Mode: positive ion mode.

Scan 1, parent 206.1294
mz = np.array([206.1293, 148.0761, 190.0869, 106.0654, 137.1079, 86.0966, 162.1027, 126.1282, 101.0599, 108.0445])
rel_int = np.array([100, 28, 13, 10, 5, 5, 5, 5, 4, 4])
ann = ["C11H16N3O+ precursor", "C9H10NO+", "", "C7H8N+", "C8H13N2+", "C5H12N+", "C9H12N3+", "", "", "C6H6NO+"]
Ion formula probably C11H16N3O+. This spectrum alone may not be enough to confirm it. Eluted at 155 s.
Chance of each structure for C11H15N3O [M+H]+: 41% 2-(2-amino-5,6-dimethylbenzimidazol-1-yl)ethanol, Cc1cc2nc(N)n(CCO)c2cc1C | 59% not listed

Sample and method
Source: Homo sapiens
Mass spectrometer: Q Exactive
This injection: extract: methanol-water (1:1); treatment: omnivore diet; material form: aqueous; method: Q Exactive, C18 reverse phase, positive mode; material: feces
Project: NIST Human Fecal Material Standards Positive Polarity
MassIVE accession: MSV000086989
